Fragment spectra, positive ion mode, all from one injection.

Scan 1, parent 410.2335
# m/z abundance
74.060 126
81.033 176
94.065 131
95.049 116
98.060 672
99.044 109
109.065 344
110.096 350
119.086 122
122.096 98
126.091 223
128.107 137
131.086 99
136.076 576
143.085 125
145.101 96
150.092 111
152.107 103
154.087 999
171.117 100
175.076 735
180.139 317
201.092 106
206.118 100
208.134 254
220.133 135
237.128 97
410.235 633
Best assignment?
Formula candidates: C25H32NO4+ 0.89. Assuming C25H32NO4+: peaks explained: 237.128 C17H17O+, 220.133 C13H18NO2+, 208.134 C12H18NO2+, 206.118 C12H16NO2+, 201.092 C13H13O2+, 180.139 C11H18NO+, 175.076 C11H11O2+, 171.117 C13H15+, 154.087 C8H12NO2+, 152.107 C9H14NO+, 150.092 C9H12NO+, 145.101 C11H13+, 143.085 C11H11+, 136.076 C8H10NO+, 131.086 C10H11+, 128.107 C7H14NO+, 126.091 C7H12NO+, 122.096 C8H12N+, 119.086 C9H11+, 110.096 C7H12N+, 109.065 C7H9O+, 99.044 C5H7O2+, 98.060 C5H8NO+, 95.049 C6H7O+, 94.065 C6H8N+, 81.033 C5H5O+, 74.060 C3H8NO+. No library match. Retention time: 7.5 min.

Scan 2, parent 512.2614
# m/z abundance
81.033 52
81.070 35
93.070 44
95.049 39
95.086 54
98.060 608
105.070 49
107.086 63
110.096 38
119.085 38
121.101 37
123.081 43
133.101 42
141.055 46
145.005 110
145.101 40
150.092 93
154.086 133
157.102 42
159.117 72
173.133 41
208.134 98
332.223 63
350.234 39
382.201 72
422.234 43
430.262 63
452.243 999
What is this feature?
C27H39NNaO7+; most likely C27H39NO7 as [M+Na]+. No structure assigned. This ion alone may not settle the call. (p = 0.75). Retention time: 7.7 min.
Assigned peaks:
- m/z 81.033 C5H5O+
- m/z 93.070 C7H9+
- m/z 95.086 C7H11+
- m/z 98.060 C5H8NO+
- m/z 105.070 C8H9+
- m/z 107.086 C8H11+
- m/z 123.081 C8H11O+
- m/z 133.101 C10H13+
- m/z 141.055 C7H9O3+
- m/z 145.101 C11H13+
- m/z 150.092 C9H12NO+
- m/z 154.086 C8H12NO2+
- m/z 157.102 C12H13+
- m/z 159.117 C12H15+
- m/z 173.133 C13H17+
- m/z 208.134 C12H18NO2+
- m/z 332.223 C20H30NO3+
- m/z 382.201 C23H28NO4+
- m/z 452.243 C27H34NO5+

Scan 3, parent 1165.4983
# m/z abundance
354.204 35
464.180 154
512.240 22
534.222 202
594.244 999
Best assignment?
Ion formula C56H84Cl2N2NaO18+; adduct and structure open. This ion alone may not settle the call. Much of the strong signal is not assigned to this ion. Retention time: 7.7 min.

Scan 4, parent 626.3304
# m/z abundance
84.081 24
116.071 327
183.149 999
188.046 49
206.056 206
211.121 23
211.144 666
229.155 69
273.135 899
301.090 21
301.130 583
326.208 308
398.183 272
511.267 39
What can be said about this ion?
C31H44N7O7+; most likely C31H43N7O7 as [M+H]+. No structure assigned. (p = 0.81). Retention time: 7.6 min.
Assigned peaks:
- m/z 116.071 C5H10NO2+
- m/z 183.149 C10H19N2O+
- m/z 206.056 C9H8N3O3+
- m/z 211.144 C11H19N2O2+
- m/z 229.155 C11H21N2O3+
- m/z 273.135 C14H17N4O2+
- m/z 301.130 C15H17N4O3+
- m/z 398.183 C20H24N5O4+

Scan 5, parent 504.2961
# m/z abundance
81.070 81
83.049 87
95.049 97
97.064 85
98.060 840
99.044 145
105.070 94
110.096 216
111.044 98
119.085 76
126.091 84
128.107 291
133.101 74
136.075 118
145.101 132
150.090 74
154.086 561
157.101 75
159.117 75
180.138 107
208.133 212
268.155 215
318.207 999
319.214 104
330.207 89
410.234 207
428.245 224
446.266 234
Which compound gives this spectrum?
Tentative composition C28H42NO7+. (p = 0.84). Retention time: 7.5 min.
Chance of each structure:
- CC(=O)OC(C)C=CC(=O)NC1CC(C)C(CC=C(C)C=CC2OC3(CC3)CC3(CO3)C2O)OC1C as [M+H]+: 0.19
- COC1(C)CC2(CO2)C(O)C(C=CC(C)=CCC2OC(C)C(NC(=O)C=CC(C)OC(C)=O)CC2C)O1 as [M+H-H2O]+: 0.17
- Spliceostatin B, C=C1CC(C=CC(C)=CCC2OC(C)C(NC(=O)C=CC(C)OC(C)=O)CC2C)OC(CC(=O)O)C1 as [M+H]+: 0.16
- not listed: 0.48
Assigned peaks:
- m/z 81.070 C6H9+
- m/z 83.049 C5H7O+
- m/z 95.049 C6H7O+
- m/z 97.064 C6H9O+
- m/z 98.060 C5H8NO+
- m/z 99.044 C5H7O2+
- m/z 105.070 C8H9+
- m/z 110.096 C7H12N+
- m/z 111.044 C6H7O2+
- m/z 119.085 C9H11+
- m/z 126.091 C7H12NO+
- m/z 128.107 C7H14NO+
- m/z 133.101 C10H13+
- m/z 136.075 C8H10NO+
- m/z 145.101 C11H13+
- m/z 154.086 C8H12NO2+
- m/z 157.101 C12H13+
- m/z 159.117 C12H15+
- m/z 180.138 C11H18NO+
- m/z 208.133 C12H18NO2+
- m/z 268.155 C14H22NO4+
- m/z 318.207 C19H28NO3+
- m/z 319.214 C19H29NO3+•
- m/z 330.207 C20H28NO3+
- m/z 410.234 C25H32NO4+
- m/z 428.245 C25H34NO5+
- m/z 446.266 C26H38O6+•

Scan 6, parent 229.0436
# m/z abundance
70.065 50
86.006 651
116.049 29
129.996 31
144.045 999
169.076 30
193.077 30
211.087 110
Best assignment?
[M+H]+ of C12H8N2OS, probably Indothiazinone, O=C(c1nccs1)c1c[nH]c2ccccc12. (p = 0.80). Retention time: 7.7 min.
Chance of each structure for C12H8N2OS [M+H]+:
- Indothiazinone, O=C(c1nccs1)c1c[nH]c2ccccc12: 0.80
- not listed: 0.20
Assigned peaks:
- m/z 86.006 C3H4NS+
- m/z 144.045 C9H6NO+ from *C(=O)c1c[nH]c2ccccc12

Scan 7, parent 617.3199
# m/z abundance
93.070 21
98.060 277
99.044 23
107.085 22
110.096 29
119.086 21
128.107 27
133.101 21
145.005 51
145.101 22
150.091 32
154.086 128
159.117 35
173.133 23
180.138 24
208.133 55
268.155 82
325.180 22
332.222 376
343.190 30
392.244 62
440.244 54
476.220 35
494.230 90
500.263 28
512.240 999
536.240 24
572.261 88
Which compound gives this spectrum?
Low-mass fragments fit 154.086 C8H12NO2+, 98.060 C5H8NO+. No formula scored well. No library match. Retention time: 7.7 min.

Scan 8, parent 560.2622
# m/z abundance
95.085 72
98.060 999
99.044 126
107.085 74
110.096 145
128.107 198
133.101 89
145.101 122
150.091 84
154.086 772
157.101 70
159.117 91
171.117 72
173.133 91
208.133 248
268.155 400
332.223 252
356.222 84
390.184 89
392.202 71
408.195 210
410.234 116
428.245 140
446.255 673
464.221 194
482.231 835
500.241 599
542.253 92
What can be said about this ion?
C27H43ClNO9+; most likely C27H42ClNO9 as [M+H]+. No structure assigned. Likely class: Fatty Acyls. (p = 0.85). Retention time: 7.7 min.
Chance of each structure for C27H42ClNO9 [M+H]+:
- CC(=O)OC(C)C=CC(=O)NC1CC(C)C(CC=C(C)C=CC2OC(C)(O)C(O)C(O)(CCl)C2O)OC1C (in silico): 0.10
- not listed: 0.90
Assigned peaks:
- m/z 95.085 C7H11+
- m/z 98.060 C5H8NO+
- m/z 99.044 C5H7O2+
- m/z 107.085 C8H11+
- m/z 110.096 C7H12N+
- m/z 128.107 C7H14NO+
- m/z 133.101 C10H13+
- m/z 145.101 C11H13+
- m/z 150.091 C9H12NO+
- m/z 154.086 C8H12NO2+
- m/z 157.101 C12H13+
- m/z 159.117 C12H15+
- m/z 171.117 C13H15+
- m/z 173.133 C13H17+
- m/z 208.133 C12H18NO2+
- m/z 268.155 C14H22NO4+
- m/z 332.223 C20H30NO3+
- m/z 408.195 C22H31ClNO4+
- m/z 410.234 C25H32NO4+
- m/z 428.245 C25H34NO5+
- m/z 446.255 C25H36NO6+
- m/z 464.221 C25H35ClNO5+
- m/z 482.231 C25H37ClNO6+
- m/z 500.241 C25H39ClNO7+
- m/z 542.253 C27H41ClNO8+

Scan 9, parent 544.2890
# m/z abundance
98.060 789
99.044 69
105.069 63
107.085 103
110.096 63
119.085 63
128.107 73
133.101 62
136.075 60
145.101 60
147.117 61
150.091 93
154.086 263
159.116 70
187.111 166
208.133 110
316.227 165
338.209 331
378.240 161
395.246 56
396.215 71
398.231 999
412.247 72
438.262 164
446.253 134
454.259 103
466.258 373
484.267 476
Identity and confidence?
Tentatively CC(=O)OC(C)C=CC(=O)NC1CC(C)C(CC=C(C)C=CC2OC(C)(C)C(O)C3(CO3)C2O)OC1C or a related isomer (C28H43NO8, [M+Na]+). (p = 0.51). Retention time: 7.5 min.
Assigned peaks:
- m/z 98.060 C5H8NO+
- m/z 99.044 C5H7O2+
- m/z 105.069 C8H9+
- m/z 107.085 C8H11+
- m/z 110.096 C7H12N+
- m/z 119.085 C9H11+
- m/z 128.107 C7H14NO+
- m/z 133.101 C10H13+
- m/z 136.075 C8H10NO+
- m/z 145.101 C11H13+
- m/z 147.117 C11H15+
- m/z 150.091 C9H12NO+
- m/z 154.086 C8H12NO2+
- m/z 159.116 C12H15+
- m/z 187.111 C13H15O+
- m/z 208.133 C12H18NO2+
- m/z 316.227 C20H30NO2+
- m/z 338.209 C20H29NNaO2+
- m/z 378.240 C23H33NNaO2+
- m/z 396.215 C22H31NNaO4+
- m/z 398.231 C22H33NNaO4+
- m/z 438.262 C25H37NNaO4+
- m/z 446.253 C25H36NO6+
- m/z 454.259 C27H36NO5+
- m/z 484.267 C26H39NNaO6+

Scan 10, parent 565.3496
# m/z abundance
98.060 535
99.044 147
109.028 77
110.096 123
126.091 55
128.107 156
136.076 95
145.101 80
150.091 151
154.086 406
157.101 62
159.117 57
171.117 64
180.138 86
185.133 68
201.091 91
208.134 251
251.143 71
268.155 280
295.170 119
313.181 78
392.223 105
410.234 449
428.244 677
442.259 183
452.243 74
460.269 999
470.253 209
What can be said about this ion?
Tentatively CCC(=O)CC1CC2(CO2)C(O)C(C=CC(C)=CCC2OC(C)C(NC(=O)C=CC(C)OC(C)=O)CC2C)O1 or a related isomer (C30H45NO8, [M+NH4]+). (p = 0.51). Retention time: 7.7 min.
Assigned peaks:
- m/z 98.060 C5H8NO+
- m/z 99.044 C5H7O2+
- m/z 109.028 C6H5O2+
- m/z 110.096 C7H12N+
- m/z 126.091 C7H12NO+
- m/z 128.107 C7H14NO+
- m/z 136.076 C8H10NO+
- m/z 145.101 C11H13+
- m/z 150.091 C9H12NO+
- m/z 154.086 C8H12NO2+
- m/z 157.101 C12H13+
- m/z 159.117 C12H15+
- m/z 171.117 C13H15+
- m/z 180.138 C11H18NO+
- m/z 185.133 C14H17+
- m/z 201.091 C13H13O2+
- m/z 208.134 C12H18NO2+
- m/z 251.143 C18H19O+
- m/z 268.155 C14H22NO4+
- m/z 295.170 C20H23O2+
- m/z 313.181 C20H25O3+
- m/z 452.243 C27H34NO5+
- m/z 460.269 C26H38NO6+
- m/z 470.253 C27H36NO6+

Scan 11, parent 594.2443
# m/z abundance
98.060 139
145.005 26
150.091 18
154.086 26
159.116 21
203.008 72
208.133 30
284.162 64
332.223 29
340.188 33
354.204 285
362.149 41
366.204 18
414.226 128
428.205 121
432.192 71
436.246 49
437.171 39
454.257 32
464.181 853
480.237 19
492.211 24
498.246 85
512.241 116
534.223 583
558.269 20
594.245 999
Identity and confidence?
Tentatively Thailanstatin B, CC(=O)OC(C)C=CC(=O)NC1CC(C)C(CC=C(C)C=CC2OC(CC(=O)O)CC(O)(CCl)C2O)OC1C or a related isomer (C28H42ClNO9, [M+Na]+). (p = 0.51). Retention time: 7.7 min.
Chance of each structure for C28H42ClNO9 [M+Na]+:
- Thailanstatin B, CC(=O)OC(C)C=CC(=O)NC1CC(C)C(CC=C(C)C=CC2OC(CC(=O)O)CC(O)(CCl)C2O)OC1C: 0.38
- not listed: 0.62
Assigned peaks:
- m/z 98.060 C5H8NO+
- m/z 203.008 C6H9ClNaO4+
- m/z 362.149 C18H26ClNNaO3+
- m/z 432.192 C22H32ClNNaO4+
- m/z 464.181 C22H32ClNNaO6+
- m/z 512.241 C26H39ClNO7+
- m/z 534.223 C26H38ClNNaO7+
- m/z 594.245 C28H42ClNNaO9+ precursor

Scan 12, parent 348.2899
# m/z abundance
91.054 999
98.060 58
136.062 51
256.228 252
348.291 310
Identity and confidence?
C22H38NO2+; most likely C22H38NO2 as [M]+. No structure assigned. (p = 0.87). Retention time: 7.5 min.
Chance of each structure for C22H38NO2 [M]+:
- C[N+](C)(CCCCCCCCCCCCC(=O)O)Cc1ccccc1 (in silico): 0.14
- not listed: 0.86
Assigned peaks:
- m/z 91.054 C7H7+
- m/z 98.060 C5H8NO+
- m/z 256.228 C15H30NO2+
- m/z 348.291 C22H38NO2+ precursor

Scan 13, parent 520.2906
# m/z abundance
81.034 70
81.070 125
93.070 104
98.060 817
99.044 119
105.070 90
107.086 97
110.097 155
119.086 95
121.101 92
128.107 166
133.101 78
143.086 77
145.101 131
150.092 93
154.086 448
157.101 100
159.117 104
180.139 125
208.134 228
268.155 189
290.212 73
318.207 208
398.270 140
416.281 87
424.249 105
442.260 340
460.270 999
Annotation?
Tentatively CC(=O)OC(C)C=CC(=O)NC1CC(C)C(CC=C(C)C=CC2OC(CC=O)CC3(CO3)C2O)OC1C or a related isomer (C28H41NO8, [M+H]+). (p = 0.51). Retention time: 7.7 min.
Chance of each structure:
- Thailanstatin D, CC(=O)OC(C)C=CC(=O)NC1CC(C)C(CC=C(C)C=CC2CC3(CO3)CC(CC(=O)O)O2)OC1C as [M+H]+: 0.20
- CC(=O)OC(C)C=CC(=O)NC1CC(C)C(CC=C(C)C=CC2OC(CC(=O)O)CC(CO)C2O)OC1C as [M+H-H2O]+: 0.04
- CC(=O)OC(C)C=CC(=O)NC1CC(C)C(CC=C(C)C=CC2OC(CC=O)CC3(CO3)C2O)OC1C as [M+H]+: 0.04
- not listed: 0.72
Assigned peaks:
- m/z 81.034 C5H5O+
- m/z 81.070 C6H9+
- m/z 93.070 C7H9+
- m/z 98.060 C5H8NO+
- m/z 99.044 C5H7O2+
- m/z 105.070 C8H9+
- m/z 107.086 C8H11+
- m/z 110.097 C7H12N+
- m/z 119.086 C9H11+
- m/z 121.101 C9H13+
- m/z 128.107 C7H14NO+
- m/z 133.101 C10H13+
- m/z 143.086 C11H11+
- m/z 145.101 C11H13+
- m/z 150.092 C9H12NO+
- m/z 154.086 C8H12NO2+
- m/z 157.101 C12H13+
- m/z 159.117 C12H15+
- m/z 180.139 C11H18NO+
- m/z 208.134 C12H18NO2+
- m/z 268.155 C14H22NO4+
- m/z 290.212 C18H28NO2+
- m/z 318.207 C19H28NO3+
- m/z 398.270 C25H36NO3+
- m/z 416.281 C25H38NO4+
- m/z 424.249 C26H34NO4+
- m/z 442.260 C26H36NO5+
- m/z 460.270 C26H38NO6+

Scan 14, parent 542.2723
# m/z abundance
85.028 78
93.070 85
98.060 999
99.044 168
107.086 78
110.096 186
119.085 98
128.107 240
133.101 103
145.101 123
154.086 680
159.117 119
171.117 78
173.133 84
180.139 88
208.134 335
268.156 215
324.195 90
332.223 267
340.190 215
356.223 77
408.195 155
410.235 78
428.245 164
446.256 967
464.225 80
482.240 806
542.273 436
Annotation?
Tentative composition C28H41NNaO8+. (p = 0.51). Retention time: 7.7 min.
Assigned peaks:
- m/z 85.028 C4H5O2+
- m/z 93.070 C7H9+
- m/z 98.060 C5H8NO+
- m/z 99.044 C5H7O2+
- m/z 107.086 C8H11+
- m/z 110.096 C7H12N+
- m/z 119.085 C9H11+
- m/z 128.107 C7H14NO+
- m/z 133.101 C10H13+
- m/z 145.101 C11H13+
- m/z 154.086 C8H12NO2+
- m/z 159.117 C12H15+
- m/z 171.117 C13H15+
- m/z 173.133 C13H17+
- m/z 180.139 C11H18NO+
- m/z 208.134 C12H18NO2+
- m/z 324.195 C19H27NNaO2+
- m/z 332.223 C20H30NO3+
- m/z 340.190 C21H26NO3+
- m/z 356.223 C22H30NO3+
- m/z 464.225 C22H35NNaO8+
- m/z 542.273 C28H41NNaO8+ precursor

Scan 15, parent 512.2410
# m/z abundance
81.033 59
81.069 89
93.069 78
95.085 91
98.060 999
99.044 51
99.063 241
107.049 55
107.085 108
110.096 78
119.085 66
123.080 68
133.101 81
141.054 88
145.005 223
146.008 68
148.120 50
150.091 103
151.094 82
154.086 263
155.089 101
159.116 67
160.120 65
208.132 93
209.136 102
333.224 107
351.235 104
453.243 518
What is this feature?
Low-mass fragments fit 159.116 C12H15+, 133.101 C10H13+, 119.085 C9H11+, 110.096 C7H12N+, 107.085 C8H11+, 99.044 C5H7O2+, 95.085 C7H11+, 93.069 C7H9+, 81.069 C6H9+. No formula scored well. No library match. Retention time: 7.7 min.

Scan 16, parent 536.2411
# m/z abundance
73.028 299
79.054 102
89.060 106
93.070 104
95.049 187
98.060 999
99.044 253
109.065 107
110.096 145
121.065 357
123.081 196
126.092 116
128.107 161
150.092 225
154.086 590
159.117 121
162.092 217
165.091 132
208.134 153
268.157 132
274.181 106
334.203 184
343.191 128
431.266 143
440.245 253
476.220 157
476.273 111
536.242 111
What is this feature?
Tentative composition C28H39ClNO7+. (p = 0.84). Retention time: 7.7 min.
Assigned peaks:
- m/z 73.028 C3H5O2+
- m/z 79.054 C6H7+
- m/z 93.070 C7H9+
- m/z 95.049 C6H7O+
- m/z 98.060 C5H8NO+
- m/z 99.044 C5H7O2+
- m/z 109.065 C7H9O+
- m/z 110.096 C7H12N+
- m/z 121.065 C8H9O+
- m/z 123.081 C8H11O+
- m/z 126.092 C7H12NO+
- m/z 128.107 C7H14NO+
- m/z 150.092 C9H12NO+
- m/z 154.086 C8H12NO2+
- m/z 159.117 C12H15+
- m/z 162.092 C10H12NO+
- m/z 165.091 C10H13O2+
- m/z 208.134 C12H18NO2+
- m/z 343.191 C21H27O4+
- m/z 431.266 C25H37NO5+•
- m/z 476.220 C26H35ClNO5+
- m/z 536.242 C28H39ClNO7+ precursor

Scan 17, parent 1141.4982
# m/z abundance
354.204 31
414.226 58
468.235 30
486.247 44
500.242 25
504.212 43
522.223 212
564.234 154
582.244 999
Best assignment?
Ion formula C54H84Cl2N2NaO18+; adduct and structure open. This ion alone may not settle the call. Much of the strong signal is not assigned to this ion. Retention time: 7.7 min.

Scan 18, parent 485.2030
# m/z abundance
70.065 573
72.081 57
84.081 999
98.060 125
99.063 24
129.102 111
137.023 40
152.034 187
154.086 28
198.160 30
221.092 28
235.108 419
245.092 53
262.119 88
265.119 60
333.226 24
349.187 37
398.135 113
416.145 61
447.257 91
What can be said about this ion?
Tentative composition C24H29N4O7+. (p = 0.53). Retention time: 7.6 min.
Assigned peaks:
- m/z 70.065 C4H8N+
- m/z 72.081 C4H10N+
- m/z 84.081 C5H10N+
- m/z 98.060 C5H8NO+
- m/z 129.102 C6H13N2O+
- m/z 137.023 C7H5O3+
- m/z 152.034 C7H6NO3+
- m/z 235.108 C12H15N2O3+
- m/z 245.092 C13H13N2O3+
- m/z 262.119 C13H16N3O3+
- m/z 265.119 C13H17N2O4+
- m/z 398.135 C20H20N3O6+
- m/z 416.145 C20H22N3O7+

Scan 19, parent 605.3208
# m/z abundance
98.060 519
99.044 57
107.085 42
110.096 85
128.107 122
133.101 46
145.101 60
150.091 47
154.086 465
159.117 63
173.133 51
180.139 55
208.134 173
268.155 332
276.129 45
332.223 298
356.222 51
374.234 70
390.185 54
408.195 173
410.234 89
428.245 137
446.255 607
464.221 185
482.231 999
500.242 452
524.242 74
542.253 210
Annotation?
Low-mass fragments fit 173.133 C13H17+, 159.117 C12H15+, 154.086 C8H12NO2+, 145.101 C11H13+, 128.107 C7H14NO+, 110.096 C7H12N+, 99.044 C5H7O2+, 98.060 C5H8NO+. Formula candidates: C33H46N2NaO7+ 0.14. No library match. Retention time: 7.6 min.

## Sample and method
Organism or sample type: Burkholderia
Instrument: Orbitrap ID-X
Medium: M9
Extract: butanol
Method: Orbitrap ID-X LC-MS/MS
Study: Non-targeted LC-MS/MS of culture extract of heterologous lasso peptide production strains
